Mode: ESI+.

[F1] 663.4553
msms = {327.0775: (71.48, "C18H16O4P+"), 383.1383: 50.10, 439.2058: (60.64, "C26H32O4P+"), 440.2156: 29.17, 495.2687: (68.75, "C30H40O4P+"), 551.3326: (43.16, "C34H48O4P+"), 607.3918: (97.85, "C38H56O4P+ (loss of C4H8)"), 608.3948: 46.00, 661.5387: 23.75, 663.4540: (100.00, "C42H64O4P+ (precursor)")}
Annotation: Likely Tris(2,4-di-tert-butylphenyl)phosphate, CC(C)(C)c1ccc(OP(=O)(Oc2ccc(C(C)(C)C)cc2C(C)(C)C)Oc2ccc(C(C)(C)C)cc2C(C)(C)C)c(C(C)(C)C)c1 (C42H63O4P, [M+H]+). Class: Organic phosphoric acids and derivatives. Estimated probability 0.79. Retention 536 s.
Possible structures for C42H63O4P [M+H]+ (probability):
79% Tris(2,4-di-tert-butylphenyl)phosphate, CC(C)(C)c1ccc(OP(=O)(Oc2ccc(C(C)(C)C)cc2C(C)(C)C)Oc2ccc(C(C)(C)C)cc2C(C)(C)C)c(C(C)(C)C)c1
21% something else

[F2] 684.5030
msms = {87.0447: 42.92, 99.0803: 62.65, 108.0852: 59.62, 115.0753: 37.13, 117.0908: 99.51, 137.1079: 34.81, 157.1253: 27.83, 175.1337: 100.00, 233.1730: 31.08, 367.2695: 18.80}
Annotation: Small ions: 137.1079 C8H13N2+, 87.0447 C4H7O2+. Formula: undetermined. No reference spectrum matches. Retention 536 s.

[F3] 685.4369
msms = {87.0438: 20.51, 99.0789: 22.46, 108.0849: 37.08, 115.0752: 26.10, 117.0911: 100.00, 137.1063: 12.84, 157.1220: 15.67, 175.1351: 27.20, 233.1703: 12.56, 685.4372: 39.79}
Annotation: Composition C42H63NaO4P+; not identified further. Another ion of the same compound would help confirm this. Retention 538 s.

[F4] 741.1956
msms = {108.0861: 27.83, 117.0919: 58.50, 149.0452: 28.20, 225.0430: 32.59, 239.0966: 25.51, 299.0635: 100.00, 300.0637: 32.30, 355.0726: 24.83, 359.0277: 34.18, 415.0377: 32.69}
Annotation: Small ions: 117.0919 C6H13O2+. Formula: undetermined. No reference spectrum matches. Retention 538 s.

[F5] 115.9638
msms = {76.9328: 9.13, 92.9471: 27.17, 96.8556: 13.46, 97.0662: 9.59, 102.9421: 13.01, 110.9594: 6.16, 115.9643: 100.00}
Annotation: Likely inorganic or metal-containing ion. Estimated probability 0.65. Retention 539 s.

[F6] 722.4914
msms = {327.0763: 48.05, 383.1421: 24.46, 439.2051: (47.95, "C26H32O4P+"), 495.2654: (67.38, "C30H40O4P+"), 496.2704: 28.56, 551.3276: (15.04, "C34H48O4P+"), 607.3943: (41.02, "C38H56O4P+"), 663.4561: (100.00, "C42H64O4P+ (loss of C2H5NO)"), 664.4655: (44.29, "C42H65O4P+•"), 685.4318: 30.03}
Annotation: Best ion formula, uncertain: C44H69NO5P+. Estimated probability 0.58. Retention 540 s.

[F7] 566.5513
msms = {82.0649: (6.44, "C5H8N+"), 236.2370: (14.81, "C16H30N+"), 252.2670: 11.34, 264.2695: (100.00, "C18H34N+"), 265.2745: 28.83, 282.2766: 7.03, 283.2887: 7.23, 530.5328: (8.81, "C36H68NO+ (loss of 2 H2O)"), 548.5432: (22.89, "C36H70NO2+ (loss of H2O)"), 549.5402: 10.35}
Annotation: A weak lead: Cer 36:1;O2, C36H71NO3, [M+H]+. A better scan would help confirm this. Estimated probability 0.61. Retention 541 s.

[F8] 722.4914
msms = {327.0796: 49.71, 383.1410: (25.07, "C22H24O4P+"), 439.2040: (56.10, "C26H32O4P+"), 440.2143: (21.37, "C26H33O4P+•"), 495.2667: (70.90, "C30H40O4P+"), 496.2695: 16.46, 607.3962: 36.82, 663.4549: (100.00, "C42H64O4P+ (loss of C2H5NO)"), 664.4616: (41.77, "C42H65O4P+•"), 685.4393: 14.55}
Annotation: Best ion formula, uncertain: C44H69NO5P+. Estimated probability 0.58. Retention 541 s.

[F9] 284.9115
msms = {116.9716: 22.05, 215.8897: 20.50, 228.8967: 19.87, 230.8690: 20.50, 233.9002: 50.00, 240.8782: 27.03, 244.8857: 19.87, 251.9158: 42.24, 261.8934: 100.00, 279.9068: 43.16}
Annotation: Likely inorganic or metal-containing ion. Estimated probability 0.65. Retention 544 s.

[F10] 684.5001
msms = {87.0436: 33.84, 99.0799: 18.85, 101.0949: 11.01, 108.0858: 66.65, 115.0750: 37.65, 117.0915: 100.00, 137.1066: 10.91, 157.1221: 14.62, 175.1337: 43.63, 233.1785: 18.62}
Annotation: Small ions: 117.0915 C6H13O2+, 87.0436 C4H7O2+. Formula: undetermined. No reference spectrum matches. Retention 546 s.

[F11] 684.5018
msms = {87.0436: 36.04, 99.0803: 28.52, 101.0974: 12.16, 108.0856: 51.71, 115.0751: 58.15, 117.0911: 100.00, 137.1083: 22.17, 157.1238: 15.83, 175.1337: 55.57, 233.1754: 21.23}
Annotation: Small ions: 137.1083 C8H13N2+, 87.0436 C4H7O2+. Formula: undetermined. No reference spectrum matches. Retention 547 s.

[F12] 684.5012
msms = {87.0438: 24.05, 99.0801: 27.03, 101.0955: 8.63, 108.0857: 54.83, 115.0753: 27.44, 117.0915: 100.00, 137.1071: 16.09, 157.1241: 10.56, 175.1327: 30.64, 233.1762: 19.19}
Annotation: Small ions: 137.1071 C8H13N2+, 117.0915 C6H13O2+, 87.0438 C4H7O2+. Formula: undetermined. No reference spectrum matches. Retention 549 s.

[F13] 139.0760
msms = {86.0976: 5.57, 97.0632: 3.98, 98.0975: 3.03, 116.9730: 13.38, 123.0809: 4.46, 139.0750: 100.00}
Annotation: Small ions: 123.0809 C8H11O+. Formula: undetermined. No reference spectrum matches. Retention 551 s.

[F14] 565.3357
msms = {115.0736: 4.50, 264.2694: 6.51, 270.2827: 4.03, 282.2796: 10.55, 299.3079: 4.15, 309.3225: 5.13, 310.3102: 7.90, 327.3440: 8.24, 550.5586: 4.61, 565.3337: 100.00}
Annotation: Formula: undetermined. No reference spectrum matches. Retention 552 s.

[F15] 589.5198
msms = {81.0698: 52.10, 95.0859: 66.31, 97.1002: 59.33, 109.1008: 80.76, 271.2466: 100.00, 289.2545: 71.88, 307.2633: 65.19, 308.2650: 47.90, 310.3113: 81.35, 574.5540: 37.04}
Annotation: Best ion formula, uncertain: C38H69O4+. Retention 553 s.

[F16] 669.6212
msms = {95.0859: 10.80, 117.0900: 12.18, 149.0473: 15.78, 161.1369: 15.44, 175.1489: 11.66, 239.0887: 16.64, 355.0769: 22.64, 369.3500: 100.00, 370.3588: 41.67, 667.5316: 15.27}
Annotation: Ion C45H81O3+, likely [M+H]+ of C45H80O3; structure open. Retention 554 s.

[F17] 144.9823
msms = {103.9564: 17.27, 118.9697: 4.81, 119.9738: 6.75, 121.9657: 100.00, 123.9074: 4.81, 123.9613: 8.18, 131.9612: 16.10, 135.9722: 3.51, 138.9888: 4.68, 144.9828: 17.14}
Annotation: Likely inorganic or metal-containing ion. Estimated probability 0.80. Retention 555 s.

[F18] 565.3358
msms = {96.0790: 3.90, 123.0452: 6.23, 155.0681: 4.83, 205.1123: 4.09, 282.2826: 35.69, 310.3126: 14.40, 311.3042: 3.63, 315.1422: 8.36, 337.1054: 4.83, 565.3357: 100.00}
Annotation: Small ions: 123.0452 C7H7O2+. Formula: undetermined. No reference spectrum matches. Retention 557 s.

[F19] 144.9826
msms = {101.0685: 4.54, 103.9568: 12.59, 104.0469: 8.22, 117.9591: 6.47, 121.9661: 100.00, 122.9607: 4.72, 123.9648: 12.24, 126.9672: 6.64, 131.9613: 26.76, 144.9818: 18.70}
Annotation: Likely inorganic or metal-containing ion. Estimated probability 0.80. Retention 558 s.

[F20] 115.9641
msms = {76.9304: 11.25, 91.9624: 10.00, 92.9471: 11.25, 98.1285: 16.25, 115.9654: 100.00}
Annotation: Likely inorganic or metal-containing ion. Estimated probability 0.65. Retention 558 s.

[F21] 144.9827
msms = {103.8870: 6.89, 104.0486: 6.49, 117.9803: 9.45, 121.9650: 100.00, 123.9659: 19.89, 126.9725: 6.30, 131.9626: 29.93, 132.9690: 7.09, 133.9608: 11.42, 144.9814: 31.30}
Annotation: Likely inorganic or metal-containing ion. Estimated probability 0.80. Retention 559 s.

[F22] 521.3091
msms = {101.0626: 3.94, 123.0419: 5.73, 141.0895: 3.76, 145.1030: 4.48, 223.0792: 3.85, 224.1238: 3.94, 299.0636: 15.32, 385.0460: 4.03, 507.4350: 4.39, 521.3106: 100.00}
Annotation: Formula: undetermined. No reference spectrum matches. Retention 560 s.

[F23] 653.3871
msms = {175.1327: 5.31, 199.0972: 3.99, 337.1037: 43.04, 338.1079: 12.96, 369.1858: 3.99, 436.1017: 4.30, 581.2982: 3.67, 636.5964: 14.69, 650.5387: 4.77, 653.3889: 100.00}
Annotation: Formula: undetermined. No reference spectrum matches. Retention 560 s.

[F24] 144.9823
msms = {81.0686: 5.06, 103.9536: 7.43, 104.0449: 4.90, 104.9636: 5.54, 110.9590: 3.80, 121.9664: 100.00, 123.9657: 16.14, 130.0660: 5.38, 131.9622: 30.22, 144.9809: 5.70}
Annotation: Likely inorganic or metal-containing ion. Estimated probability 0.80. Retention 561 s.

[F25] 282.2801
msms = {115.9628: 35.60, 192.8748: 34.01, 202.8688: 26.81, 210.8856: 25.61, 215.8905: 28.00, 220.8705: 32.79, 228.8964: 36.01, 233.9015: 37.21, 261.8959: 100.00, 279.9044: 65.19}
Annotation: Best ion formula, uncertain: C18H36NO+. Some main peaks are unassigned, so the spectrum may be mixed. Retention 561 s.

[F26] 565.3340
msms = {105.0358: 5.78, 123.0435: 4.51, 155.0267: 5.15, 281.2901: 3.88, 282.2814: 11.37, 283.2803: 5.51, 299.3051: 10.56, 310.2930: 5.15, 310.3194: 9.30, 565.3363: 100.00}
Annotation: Formula: undetermined. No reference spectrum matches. Retention 563 s.

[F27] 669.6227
msms = {81.0711: (12.47, "C6H9+"), 83.0861: (9.35, "C6H11+"), 137.1057: 9.35, 148.1194: 11.72, 167.0506: 14.59, 175.1528: 10.10, 203.1846: 10.10, 233.2274: (11.10, "C17H29+"), 369.3516: (100.00, "C27H45+"), 370.3544: 16.21}
Annotation: Best ion formula, uncertain: C45H81O3+. A better scan would help confirm this. Estimated probability 0.72. Retention 563 s.
Possible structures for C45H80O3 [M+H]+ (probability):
22% CCCCCCC(O)CCCCCCCCCCC(=O)OC1CCC2(C)C(=CCC3C2CCC2(C)C(C(C)CCCC(C)C)CCC32)C1
8% CC(C)CCCC(C)C1CCC2C3CC=C4CC(OC(=O)CCCCCCCCCCCCCCCCCO)CCC4(C)C3CCC12C
6% CCCCCCCCCCCCCCCCCOC(=O)OC1CCC2(C)C(=CCC3C2CCC2(C)C(C(C)CCCC(C)C)CCC32)C1
64% something else

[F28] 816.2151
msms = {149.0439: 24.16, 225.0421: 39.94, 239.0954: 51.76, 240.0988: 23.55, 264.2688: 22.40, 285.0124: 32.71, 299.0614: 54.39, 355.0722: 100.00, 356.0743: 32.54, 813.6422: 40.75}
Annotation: Likely siloxane background ion. Estimated probability 0.95. Retention 566 s.

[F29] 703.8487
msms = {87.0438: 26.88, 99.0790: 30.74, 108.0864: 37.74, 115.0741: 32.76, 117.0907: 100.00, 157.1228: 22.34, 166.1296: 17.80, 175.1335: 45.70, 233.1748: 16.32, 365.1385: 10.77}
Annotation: Small ions: 157.1228 C9H17O2+, 87.0438 C4H7O2+. Formula: undetermined. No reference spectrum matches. Retention 568 s.

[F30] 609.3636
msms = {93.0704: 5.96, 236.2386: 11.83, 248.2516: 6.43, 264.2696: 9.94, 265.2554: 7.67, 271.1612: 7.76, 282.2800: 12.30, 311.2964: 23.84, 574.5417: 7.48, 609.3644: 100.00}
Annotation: Small ions: 93.0704 C7H9+. Formula: undetermined. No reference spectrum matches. Retention 568 s.

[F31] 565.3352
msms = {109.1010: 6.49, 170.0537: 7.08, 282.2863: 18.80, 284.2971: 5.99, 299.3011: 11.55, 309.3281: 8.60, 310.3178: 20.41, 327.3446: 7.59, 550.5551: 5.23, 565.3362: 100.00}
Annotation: Small ions: 109.1010 C8H13+. Formula: undetermined. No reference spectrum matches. Retention 570 s.

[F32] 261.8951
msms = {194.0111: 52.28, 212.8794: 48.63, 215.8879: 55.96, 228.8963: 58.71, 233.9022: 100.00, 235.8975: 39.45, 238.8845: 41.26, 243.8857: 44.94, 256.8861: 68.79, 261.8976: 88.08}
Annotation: Likely inorganic or metal-containing ion. Estimated probability 0.65. Retention 570 s.

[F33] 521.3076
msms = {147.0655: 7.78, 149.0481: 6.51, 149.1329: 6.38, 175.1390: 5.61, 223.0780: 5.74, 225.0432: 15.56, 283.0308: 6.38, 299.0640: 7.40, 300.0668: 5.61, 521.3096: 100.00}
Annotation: Likely siloxane background ion. A better scan would help confirm this. Estimated probability 0.87. Retention 571 s.

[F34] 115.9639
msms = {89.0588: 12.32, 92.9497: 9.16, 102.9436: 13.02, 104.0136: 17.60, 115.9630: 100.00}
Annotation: Likely inorganic or metal-containing ion. A better scan would help confirm this. Estimated probability 0.67. Retention 573 s.

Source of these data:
MS platform: maXis
Run type: blank
Title: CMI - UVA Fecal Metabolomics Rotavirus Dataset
